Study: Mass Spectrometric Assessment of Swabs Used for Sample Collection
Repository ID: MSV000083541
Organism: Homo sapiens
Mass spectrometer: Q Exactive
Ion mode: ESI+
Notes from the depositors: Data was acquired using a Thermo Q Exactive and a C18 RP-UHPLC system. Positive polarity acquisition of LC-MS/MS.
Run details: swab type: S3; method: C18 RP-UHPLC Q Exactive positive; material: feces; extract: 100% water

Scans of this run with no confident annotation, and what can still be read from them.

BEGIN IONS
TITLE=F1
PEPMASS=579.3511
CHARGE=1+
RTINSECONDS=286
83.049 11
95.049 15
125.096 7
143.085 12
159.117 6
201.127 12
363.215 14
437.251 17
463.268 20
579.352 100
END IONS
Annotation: Fragments with one fitting formula: 159.117 C12H15+, 143.085 C11H11+, 125.096 C8H13O+, 95.049 C6H7O+, 83.049 C5H7O+. Candidate ion formulas, none certain: C30H52NaO9+, score 0.23. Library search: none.

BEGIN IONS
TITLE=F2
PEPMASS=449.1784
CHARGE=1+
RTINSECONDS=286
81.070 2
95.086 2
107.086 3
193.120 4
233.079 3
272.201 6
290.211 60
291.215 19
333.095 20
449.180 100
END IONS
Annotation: Best ion formula, uncertain: C21H30NaO9+. A better scan would help confirm this.

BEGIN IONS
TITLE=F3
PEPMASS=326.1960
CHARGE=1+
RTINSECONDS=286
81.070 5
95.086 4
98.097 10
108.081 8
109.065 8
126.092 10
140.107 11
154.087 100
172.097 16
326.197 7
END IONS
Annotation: Likely formula C17H27NO5 ([M+H]+, ion C17H28NO5+).
Assigned peaks: 326.197 C17H28NO5+ precursor; 172.097 C8H14NO3+; 154.087 C8H12NO2+; 140.107 C8H14NO+; 126.092 C7H12NO+; 109.065 C7H9O+; 108.081 C7H10N+; 98.097 C6H12N+; 81.070 C6H9+

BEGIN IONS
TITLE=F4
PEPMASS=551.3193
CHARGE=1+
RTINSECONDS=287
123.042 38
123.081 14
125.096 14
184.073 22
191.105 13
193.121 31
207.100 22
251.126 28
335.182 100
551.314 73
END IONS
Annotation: Fragments with one fitting formula: 123.081 C8H11O+. No formula scored well. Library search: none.

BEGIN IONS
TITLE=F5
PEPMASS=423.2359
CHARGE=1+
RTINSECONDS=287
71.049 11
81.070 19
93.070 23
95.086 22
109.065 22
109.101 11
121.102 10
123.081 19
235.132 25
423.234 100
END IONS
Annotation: Likely formula C21H36O7 ([M+Na]+, ion C21H36NaO7+). A better scan would help confirm this.
Assigned peaks: 423.234 C21H36NaO7+ precursor; 235.132 C12H20NaO3+; 123.081 C8H11O+; 121.102 C9H13+; 109.101 C8H13+; 109.065 C7H9O+; 95.086 C7H11+; 93.070 C7H9+; 81.070 C6H9+; 71.049 C4H7O+

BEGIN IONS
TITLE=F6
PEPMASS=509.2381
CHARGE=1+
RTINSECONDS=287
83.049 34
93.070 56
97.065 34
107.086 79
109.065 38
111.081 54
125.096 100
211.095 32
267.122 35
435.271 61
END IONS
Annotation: Fragments with one fitting formula: 125.096 C8H13O+, 111.081 C7H11O+, 109.065 C7H9O+, 107.086 C8H11+, 97.065 C6H9O+, 93.070 C7H9+, 83.049 C5H7O+. No formula scored well. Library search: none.

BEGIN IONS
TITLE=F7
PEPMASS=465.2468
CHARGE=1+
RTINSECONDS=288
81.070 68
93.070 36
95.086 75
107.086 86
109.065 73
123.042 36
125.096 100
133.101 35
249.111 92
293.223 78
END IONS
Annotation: Likely formula C23H38O8 ([M+Na]+, ion C23H38NaO8+). A better scan would help confirm this.
Assigned peaks: 249.111 C12H18NaO4+; 133.101 C10H13+; 125.096 C8H13O+; 123.042 C5H8NaO2+; 109.065 C7H9O+; 107.086 C8H11+; 95.086 C7H11+; 93.070 C7H9+; 81.070 C6H9+

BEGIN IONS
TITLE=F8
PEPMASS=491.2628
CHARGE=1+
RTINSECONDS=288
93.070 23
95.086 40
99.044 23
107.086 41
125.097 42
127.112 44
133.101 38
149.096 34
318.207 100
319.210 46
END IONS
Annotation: Fragments with one fitting formula: 133.101 C10H13+, 127.112 C8H15O+, 125.097 C8H13O+, 107.086 C8H11+, 99.044 C5H7O2+, 95.086 C7H11+, 93.070 C7H9+. No formula scored well. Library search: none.

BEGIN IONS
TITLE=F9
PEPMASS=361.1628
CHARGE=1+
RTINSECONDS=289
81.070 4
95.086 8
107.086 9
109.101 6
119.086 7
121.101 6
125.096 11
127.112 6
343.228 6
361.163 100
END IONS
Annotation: Likely formula C18H26O6 ([M+Na]+, ion C18H26NaO6+). A better scan would help confirm this.
Assigned peaks: 361.163 C18H26NaO6+ precursor; 127.112 C8H15O+; 125.096 C8H13O+; 121.101 C9H13+; 119.086 C9H11+; 109.101 C8H13+; 107.086 C8H11+; 95.086 C7H11+; 81.070 C6H9+

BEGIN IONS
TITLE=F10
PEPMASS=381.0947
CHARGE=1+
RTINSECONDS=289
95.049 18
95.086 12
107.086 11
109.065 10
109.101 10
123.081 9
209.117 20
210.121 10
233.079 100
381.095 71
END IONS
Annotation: Fragments with one fitting formula: 123.081 C8H11O+, 109.101 C8H13+, 109.065 C7H9O+, 107.086 C8H11+, 95.086 C7H11+, 95.049 C6H7O+. Candidate ion formulas, none certain: C19H18NaO7+, score 0.42. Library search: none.

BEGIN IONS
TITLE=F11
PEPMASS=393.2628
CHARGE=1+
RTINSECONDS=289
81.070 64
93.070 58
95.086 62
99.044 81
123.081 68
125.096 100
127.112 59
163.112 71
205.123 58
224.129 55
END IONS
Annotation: Composition C23H37O5+; not identified further. A better scan would help confirm this.
Assigned peaks: 205.123 C13H17O2+; 163.112 C11H15O+; 127.112 C8H15O+; 125.096 C8H13O+; 123.081 C8H11O+; 99.044 C5H7O2+; 95.086 C7H11+; 93.070 C7H9+; 81.070 C6H9+

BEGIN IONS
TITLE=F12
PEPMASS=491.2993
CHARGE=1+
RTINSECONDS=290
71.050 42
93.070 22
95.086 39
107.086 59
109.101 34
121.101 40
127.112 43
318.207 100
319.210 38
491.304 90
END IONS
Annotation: Fragments with one fitting formula: 127.112 C8H15O+, 121.101 C9H13+, 109.101 C8H13+, 107.086 C8H11+, 95.086 C7H11+, 93.070 C7H9+, 71.050 C4H7O+. No formula scored well. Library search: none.

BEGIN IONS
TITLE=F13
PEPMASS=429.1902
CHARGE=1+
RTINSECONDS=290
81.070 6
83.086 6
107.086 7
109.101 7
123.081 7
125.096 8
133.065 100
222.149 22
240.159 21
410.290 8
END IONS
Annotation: Fragments with one fitting formula: 125.096 C8H13O+, 123.081 C8H11O+, 109.101 C8H13+, 107.086 C8H11+, 83.086 C6H11+, 81.070 C6H9+. No formula scored well. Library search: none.

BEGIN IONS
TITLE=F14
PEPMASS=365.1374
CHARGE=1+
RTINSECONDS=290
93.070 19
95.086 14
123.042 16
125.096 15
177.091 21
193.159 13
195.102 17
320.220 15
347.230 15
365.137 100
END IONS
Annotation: Best ion formula, uncertain: C20H22NaO5+. A better scan would help confirm this.
Assigned peaks: 365.137 C20H22NaO5+ precursor; 195.102 C11H15O3+; 177.091 C11H13O2+; 125.096 C8H13O+; 123.042 C5H8NaO2+; 95.086 C7H11+; 93.070 C7H9+

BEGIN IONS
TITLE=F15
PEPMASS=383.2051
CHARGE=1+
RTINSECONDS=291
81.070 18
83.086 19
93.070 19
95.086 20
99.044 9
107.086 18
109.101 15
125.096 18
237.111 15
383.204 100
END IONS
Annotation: Best ion formula, uncertain: C16H27N6O5+. The call may need more than this one scan.
Assigned peaks: 383.204 C16H27N6O5+ precursor; 237.111 C11H15N3O3+•; 125.096 C8H13O+; 109.101 C8H13+; 107.086 C8H11+; 99.044 C5H7O2+; 95.086 C7H11+; 93.070 C7H9+; 83.086 C6H11+; 81.070 C6H9+
